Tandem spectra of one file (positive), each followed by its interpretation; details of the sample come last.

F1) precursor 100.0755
56.0494:100.0[C3H6N+ (loss of C2H4O)] 77.9977:5.9 81.5988:6.7 82.6065:7.5 84.0442:10.9[C4H6NO+ (loss of CH4)]
Which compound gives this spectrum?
The ion is C5H10NO+. Estimated probability 0.99. Observed at 12.6 min. Collision energy 50.

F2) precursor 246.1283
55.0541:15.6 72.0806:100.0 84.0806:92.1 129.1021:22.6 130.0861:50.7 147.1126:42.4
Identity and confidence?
Low-mass fragments fit 147.1126 C6H15N2O2+, 130.0861 C6H12NO2+, 129.1021 C6H13N2O+, 84.0806 C5H10N+, 72.0806 C4H10N+, 55.0541 C4H7+. The spectrum may be mixed. Observed at 12.5 min. Collision energy 50.

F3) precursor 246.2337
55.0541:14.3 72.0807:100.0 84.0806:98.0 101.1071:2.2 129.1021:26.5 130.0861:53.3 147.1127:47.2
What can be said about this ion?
Not annotated. The spectrum may be mixed. Observed at 12.6 min. Collision energy 50.

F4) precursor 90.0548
44.0494:100.0[C2H6N+ (loss of CH2O2)] 65.3126:2.2 90.0550:4.6[C3H8NO2+ precursor]
Annotation?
Ion C3H8NO2+, likely [M+H]+ of C3H7NO2; structure open. A better scan would help confirm this. Estimated probability 0.71. Observed at 12.6 min. Collision energy 50.
Candidates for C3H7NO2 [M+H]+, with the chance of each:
- beta-Alanine, NCCC(=O)O 0.15
- Alanine, CC(N)C(=O)O 0.04
- none of these 0.81

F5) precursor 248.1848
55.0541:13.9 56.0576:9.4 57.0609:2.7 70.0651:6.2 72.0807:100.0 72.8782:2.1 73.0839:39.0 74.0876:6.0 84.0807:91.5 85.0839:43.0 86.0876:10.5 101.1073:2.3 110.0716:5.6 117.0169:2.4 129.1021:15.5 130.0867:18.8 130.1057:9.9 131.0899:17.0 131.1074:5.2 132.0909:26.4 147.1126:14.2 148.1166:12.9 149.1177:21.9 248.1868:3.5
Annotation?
Low-mass fragments fit 110.0716 C5H8N3+, 84.0807 C5H10N+, 72.0807 C4H10N+, 70.0651 C4H8N+, 55.0541 C4H7+. The spectrum may be mixed. Observed at 12.5 min. Collision energy 50.

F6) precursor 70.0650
41.0385:0.9[C3H5+ (loss of CH3N)] 43.0541:1.3[C3H7+ (loss of HCN)] 68.0494:0.8 70.0650:100.0[C4H8N+ precursor]
Best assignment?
The ion is C4H8N+. Estimated probability 0.99. Observed at 12.6 min. Collision energy 50.

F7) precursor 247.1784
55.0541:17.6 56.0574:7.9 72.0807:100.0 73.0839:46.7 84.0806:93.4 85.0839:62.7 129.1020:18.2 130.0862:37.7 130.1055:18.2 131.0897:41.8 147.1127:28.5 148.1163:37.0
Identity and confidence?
Low-mass fragments fit 130.0862 C6H12NO2+, 129.1020 C6H13N2O+, 84.0806 C5H10N+, 72.0807 C4H10N+, 55.0541 C4H7+. The spectrum may be mixed. Observed at 12.6 min. Collision energy 50.

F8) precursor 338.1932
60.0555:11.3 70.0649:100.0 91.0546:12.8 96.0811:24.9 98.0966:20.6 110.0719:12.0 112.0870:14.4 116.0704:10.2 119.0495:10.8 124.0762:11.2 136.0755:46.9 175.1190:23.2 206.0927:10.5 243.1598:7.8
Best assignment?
Low-mass fragments fit 136.0755 C8H10NO+, 116.0704 C5H10NO2+, 112.0870 C5H10N3+, 98.0966 C6H12N+, 96.0811 C6H10N+, 91.0546 C7H7+, 70.0649 C4H8N+. Candidate ion formulas, none certain: C14H24N7O3+, score 0.22; C16H29NNaO5+, score 0.10. The spectrum may be mixed. Observed at 12.6 min. Collision energy 50.

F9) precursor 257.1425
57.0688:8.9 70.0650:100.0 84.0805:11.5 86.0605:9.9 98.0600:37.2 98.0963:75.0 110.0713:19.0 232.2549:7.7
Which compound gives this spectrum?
Candidate ion formulas, none certain: C11H21N4OS+, score 0.74. Top candidate: [M+H]+ of C11H20N4OS. Assuming C11H21N4OS+: main product ions: 110.0713 C5H8N3+, 98.0963 C6H12N+, 98.0600 C5H8NO+, 86.0605 C4H8NO+, 84.0805 C5H10N+, 70.0650 C4H8N+. The spectrum may be mixed. Observed at 12.5 min. Collision energy 50.

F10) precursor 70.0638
41.0385:0.8[C3H5+ (loss of CH3N)] 43.0542:1.2[C3H7+ (loss of HCN)] 68.0493:0.7 70.0651:100.0[C4H8N+ precursor]
Annotation?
Tentative composition C4H8N+. Estimated probability 0.88. Observed at 12.5 min. Collision energy 50.

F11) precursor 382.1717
70.0649:30.7[C4H8N+] 83.0604:5.3[C4H7N2+] 84.0806:7.7[C5H10N+] 110.0712:100.0[C5H8N3+] 124.9031:4.7 223.9933:4.8 235.1191:6.7[C11H15N4O2+] 267.1080:6.4[C11H15N4O4+] 285.1205:10.2[C13H19NO6+•]
What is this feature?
Tentatively O=C(O)CCC(NC(=O)C(Cc1cnc[nH]1)NC(=O)C1CCCN1)C(=O)O or a related isomer (C16H23N5O6, [M+H]+). Likely class: Polypeptides. Estimated probability 0.65. Observed at 12.6 min. Collision energy 50.
Candidates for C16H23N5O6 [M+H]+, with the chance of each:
- O=C(O)CCC(NC(=O)C(Cc1cnc[nH]1)NC(=O)C1CCCN1)C(=O)O 0.65
- none of these 0.35

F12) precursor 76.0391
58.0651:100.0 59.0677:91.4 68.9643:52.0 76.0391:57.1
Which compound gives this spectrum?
Tentative composition C2H6NO2+. Much of the strong signal is not assigned to this ion. Observed at 12.6 min. Collision energy 50.

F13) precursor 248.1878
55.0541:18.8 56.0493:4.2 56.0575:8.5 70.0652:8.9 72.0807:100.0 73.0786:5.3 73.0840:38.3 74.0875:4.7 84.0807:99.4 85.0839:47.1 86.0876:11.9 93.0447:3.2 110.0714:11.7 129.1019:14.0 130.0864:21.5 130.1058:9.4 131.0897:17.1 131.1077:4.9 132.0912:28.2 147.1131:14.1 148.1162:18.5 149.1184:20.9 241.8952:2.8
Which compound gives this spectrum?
Ion C11H24N3O3+, likely [M+H]+ of C11H23N3O3; structure open. The selected precursor is its M+2 isotope peak. Estimated probability 0.75. The spectrum may be mixed. Observed at 12.6 min. Collision energy 50.

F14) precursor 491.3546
70.0649:100.0[C4H8N+] 72.0807:20.3[C4H10N+] 72.8833:21.3 84.0807:50.2[C5H10N+] 101.0005:21.5 129.1027:25.9[C6H13N2O+]
Annotation?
Ion C22H47N6O6+, likely [2M+H]+ of C11H23N3O3; structure open. Likely class: Carboxylic acids and derivatives. This ion alone may not settle the call. Estimated probability 0.87. Observed at 12.6 min. Collision energy 50.

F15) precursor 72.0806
55.0541:97.4[C4H7+ (loss of NH3)] 57.0571:13.6 72.0807:100.0[C4H10N+ precursor]
Which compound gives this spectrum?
The ion is C4H10N+. May be an in-source fragment. Estimated probability 1.00. Observed at 12.6 min. Collision energy 50.

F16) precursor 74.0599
46.0650:6.9[C2H8N+ (loss of CO)] 46.8430:6.0 56.0494:82.1[C3H6N+ (loss of H2O)] 57.0333:34.6[C3H5O+ (loss of NH3)] 74.0599:100.0[C3H8NO+ precursor]
Annotation?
Ion C3H8NO+, likely [M+H]+ of C3H7NO; structure open. Estimated probability 0.89. Observed at 12.5 min. Collision energy 50.
Candidates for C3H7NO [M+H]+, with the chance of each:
- Aminoacetone, CC(=O)CN 0.39
- Propanamide, CCC(N)=O 0.09
- 2-aminoprop-2-en-1-ol, C=C(N)CO 0.03
- none of these 0.49

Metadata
Organism or sample type: Escherichia coli
Acquired on: Thermo Orbitrap Exploris 240
Strain: clinical isolate
Treatment: untreated growth control
Material: culture supernatant
Time: 4 h
Project: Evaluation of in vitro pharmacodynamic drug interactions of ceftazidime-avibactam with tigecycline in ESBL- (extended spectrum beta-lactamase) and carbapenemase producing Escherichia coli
